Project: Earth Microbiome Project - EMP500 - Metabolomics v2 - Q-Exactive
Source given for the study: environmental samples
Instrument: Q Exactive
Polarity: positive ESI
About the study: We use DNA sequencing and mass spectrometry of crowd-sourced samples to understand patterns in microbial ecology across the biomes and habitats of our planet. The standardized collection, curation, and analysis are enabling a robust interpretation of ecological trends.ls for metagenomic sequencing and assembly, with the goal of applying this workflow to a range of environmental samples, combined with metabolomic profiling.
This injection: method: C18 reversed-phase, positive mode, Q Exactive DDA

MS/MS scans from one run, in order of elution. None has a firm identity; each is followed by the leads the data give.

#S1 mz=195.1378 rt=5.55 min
{"peaks": [[55.0547,63,"C4H7+"],[65.0389,65,"C5H5+"],[67.0546,242,"C5H7+"],[79.0544,571,"C6H7+"],[81.0336,278,"C5H5O+"],[81.0700,648,"C6H9+"],[83.0492,130,"C5H7O+"],[91.0542,133,"C7H7+"],[93.0699,351,"C7H9+"],[95.0492,228,"C6H7O+"],[95.0855,220,"C7H11+"],[96.0569,180],[97.0648,101,"C6H9O+ (loss of C6H10O)"],[107.0855,131,"C8H11+ (loss of C4H8O2)"],[108.0569,64],[109.0648,342,"C7H9O+ (loss of C5H10O)"],[111.0803,124,"C7H11O+ (loss of C5H8O)"],[117.0699,97,"C9H9+ (loss of C3H10O2)"],[121.1011,62],[122.0361,238],[124.0518,419,"C7H8O2+•"],[128.0468,67],[131.0854,83,"C10H11+ (loss of C2H8O2)"],[133.1011,105],[135.1167,232],[137.0234,64],[139.0753,747,"C8H11O2+ (loss of C4H8)"],[149.1324,112,"C11H17+ (loss of CH2O2)"],[151.0389,108],[152.0468,999],[156.0417,123],[159.1169,143,"C12H15+ (loss of 2 H2O)"],[167.0702,285],[177.1272,87,"C12H17O+ (loss of H2O)"],[185.0807,269],[195.1370,210,"precursor"]]}
Interpretation: Composition C12H19O2+; not identified further. Estimated probability 0.99.

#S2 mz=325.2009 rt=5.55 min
{"peaks": [[55.0183,280,"C3H3O+"],[55.0547,218,"C4H7+"],[67.0546,413,"C5H7+"],[69.0702,171,"C5H9+"],[71.0858,628,"C5H11+"],[79.0544,173,"C6H7+"],[81.0700,319,"C6H9+"],[83.0493,138,"C5H7O+"],[83.0857,245,"C6H11+"],[91.0543,151,"C7H7+"],[93.0699,313,"C7H9+"],[95.0491,145,"C6H7O+"],[95.0855,515,"C7H11+"],[97.1012,154,"C7H13+"],[99.0804,519,"C6H11O+"],[107.0855,190,"C8H11+"],[109.0285,137,"C6H5O2+"],[109.1012,541,"C8H13+"],[111.0804,715,"C7H11O+"],[119.0855,279,"C9H11+"],[121.1011,194],[125.0960,174,"C8H13O+"],[133.1011,175],[137.0960,489,"C9H13O+"],[139.1117,569,"C9H15O+"],[151.1117,529,"C10H15O+"],[155.1066,250,"C9H15O2+"],[159.1169,146,"C12H15+"],[161.0960,190,"C11H13O+"],[163.1117,154,"C11H15O+"],[173.1171,202,"C9H17O3+"],[177.1274,267,"C12H17O+"],[193.1221,139,"C12H17O2+"],[275.2005,487],[293.2110,999],[307.2267,271]]}
Interpretation: Composition C18H29O5+; not identified further. A better scan would help confirm this. Estimated probability 0.97.

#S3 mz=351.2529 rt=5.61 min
{"peaks": [[67.0546,301,"C5H7+"],[69.0702,229,"C5H9+"],[79.0544,254,"C6H7+"],[81.0701,819,"C6H9+"],[83.0857,160,"C6H11+"],[91.0543,135,"C7H7+"],[93.0700,503,"C7H9+"],[95.0856,758,"C7H11+"],[97.1012,127,"C7H13+"],[105.0699,298,"C8H9+"],[107.0856,441,"C8H11+"],[109.1012,477,"C8H13+"],[119.0856,404,"C9H11+"],[121.1012,460],[123.1168,318,"C9H15+"],[131.0856,160,"C10H11+"],[133.1011,464],[135.1168,542],[145.1012,253,"C11H13+"],[147.1168,554,"C11H15+"],[149.1326,381,"C11H17+"],[159.1169,229,"C12H15+"],[161.1324,463,"C12H17+"],[163.1482,161,"C12H19+"],[171.1170,169,"C13H15+"],[173.1326,157,"C13H17+"],[175.1482,238,"C13H19+"],[185.1324,147,"C14H17+"],[213.0796,127],[229.0747,350],[241.1951,341,"C18H25+"],[247.0856,132],[259.2057,999,"C18H27O+ (loss of C3H8O3)"],[263.1255,525],[277.2162,131,"C18H29O2+ (loss of C3H6O2)"],[351.2523,893,"precursor"]]}
Interpretation: A weak lead: MG 18:4, C21H34O4, [M+H]+. Estimated probability 0.68.

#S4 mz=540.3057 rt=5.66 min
{"peaks": [[55.0548,25],[57.0340,29],[67.0546,88,"C5H7+"],[69.0702,32],[71.0731,22],[79.0543,44,"C6H7+"],[81.0700,116,"C6H9+"],[83.0856,15],[86.0965,347,"C5H12N+"],[91.0541,26],[93.0699,70,"C7H9+"],[95.0854,108,"C7H11+"],[104.1069,35],[105.0697,14],[107.0856,33],[109.1012,56,"C8H13+"],[119.0856,11],[121.1012,47],[123.1167,20],[133.1012,13],[135.1168,30],[145.1012,12],[146.9817,999,"C2H5NaO4P+"],[149.1326,11],[335.2579,258,"C21H35O3+"],[357.2406,77],[481.2321,320,"C23H39NaO7P+ (loss of C3H9N)"],[540.3035,92,"precursor"]]}
Interpretation: A weak lead: LPC 18:3, C26H48NO7P, [M+Na]+. Estimated probability 0.64.

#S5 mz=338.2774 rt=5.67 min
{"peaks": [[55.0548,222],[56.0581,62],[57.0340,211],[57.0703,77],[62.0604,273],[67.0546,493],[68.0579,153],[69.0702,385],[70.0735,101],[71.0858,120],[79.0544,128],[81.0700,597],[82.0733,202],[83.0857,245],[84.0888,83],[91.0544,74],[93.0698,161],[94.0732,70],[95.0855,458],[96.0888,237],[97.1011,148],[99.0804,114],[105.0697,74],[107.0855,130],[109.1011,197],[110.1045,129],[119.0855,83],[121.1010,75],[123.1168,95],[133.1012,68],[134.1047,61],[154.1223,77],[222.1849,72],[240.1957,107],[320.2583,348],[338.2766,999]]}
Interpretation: A weak lead: MG 18:2, C21H38O4, [M+H-H2O]+. The selected precursor is its M+1 isotope peak. Estimated probability 0.65.

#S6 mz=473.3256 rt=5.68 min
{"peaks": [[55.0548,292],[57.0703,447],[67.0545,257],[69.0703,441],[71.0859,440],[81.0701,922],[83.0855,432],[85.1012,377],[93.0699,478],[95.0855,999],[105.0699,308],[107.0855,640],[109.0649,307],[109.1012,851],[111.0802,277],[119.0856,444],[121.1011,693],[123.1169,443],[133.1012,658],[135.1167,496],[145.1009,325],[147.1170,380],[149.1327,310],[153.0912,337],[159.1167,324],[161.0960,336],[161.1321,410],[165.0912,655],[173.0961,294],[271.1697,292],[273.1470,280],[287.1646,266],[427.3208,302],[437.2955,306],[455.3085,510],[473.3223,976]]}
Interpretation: Formula candidates: C29H45O5+ (95% of fragment height). Under C29H45O5+: assigned ions: 427.3208 C28H43O3+, 287.1646 C18H23O3+, 271.1697 C18H23O2+, 173.0961 C12H13O+, 165.0912 C10H13O2+, 161.1321 C12H17+, 161.0960 C11H13O+, 159.1167 C12H15+, 153.0912 C9H13O2+, 149.1327 C11H17+, 147.1170 C11H15+, 145.1009 C11H13+, 123.1169 C9H15+, 119.0856 C9H11+, 111.0802 C7H11O+, 109.1012 C8H13+, 109.0649 C7H9O+, 107.0855 C8H11+, 105.0699 C8H9+, 95.0855 C7H11+, 93.0699 C7H9+, 85.1012 C6H13+, 83.0855 C6H11+, 81.0701 C6H9+, 71.0859 C5H11+, 69.0703 C5H9+, 67.0545 C5H7+, 57.0703 C4H9+, 55.0548 C4H7+. Neutral losses: CH2O2 to 427.3208.

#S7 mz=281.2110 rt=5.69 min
{"peaks": [[55.0548,269,"C4H7+"],[57.0704,181,"C4H9+"],[67.0546,713,"C5H7+"],[69.0702,698,"C5H9+"],[71.0858,352,"C5H11+"],[79.0544,456,"C6H7+"],[81.0337,168,"C5H5O+"],[81.0700,999,"C6H9+"],[83.0856,408,"C6H11+"],[91.0543,398,"C7H7+"],[93.0700,679,"C7H9+"],[95.0492,334,"C6H7O+"],[95.0855,698,"C7H11+"],[96.0888,211],[97.1012,273,"C7H13+"],[99.0803,170,"C6H11O+"],[105.0699,395,"C8H9+"],[107.0855,389,"C8H11+"],[109.1012,495,"C8H13+"],[119.0855,422,"C9H11+"],[121.1012,326],[125.0961,257,"C8H13O+"],[133.1012,689],[135.1169,284],[137.0961,166,"C9H13O+"],[147.1168,523,"C11H15+"],[151.1118,718,"C10H15O+"],[161.1326,360,"C12H17+"],[204.1144,231],[217.1954,562,"C16H25+ (loss of CH2O2 + H2O)"],[235.1311,186],[249.1856,220,"C16H25O2+ (loss of CH4O)"],[251.2565,306],[263.2005,814,"C17H27O2+ (loss of H2O)"],[263.2559,175],[281.2124,657,"precursor"]]}
Interpretation: Likely formula C17H28O3 ([M+H]+, ion C17H29O3+). Estimated probability 0.87.
Ranked candidates for C17H28O3 [M+H]+: 0.34 5-Pentyl-2-furanoctanoic acid, CCCCCc1ccc(CCCCCCCC(=O)O)o1 | 0.66 not listed

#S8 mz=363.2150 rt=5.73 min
{"peaks": [[67.0546,7],[69.0700,6],[81.0701,13],[95.0854,12],[107.0852,12],[109.1012,5],[111.0801,7],[119.0853,6],[121.1012,10],[123.0798,7],[133.1013,6],[135.0805,6],[135.1164,6],[159.1167,6],[245.1147,10],[263.1253,398,"C13H20NaO4+"],[313.1777,57],[317.2097,6],[331.1878,55,"C18H28NaO4+ (loss of CH4O)"],[345.2037,24,"C19H30NaO4+ (loss of H2O)"],[345.2432,7],[363.2133,999,"precursor"]]}
Interpretation: Ion formula probably C19H32NaO5+. This ion alone may not settle the call. Estimated probability 0.60.
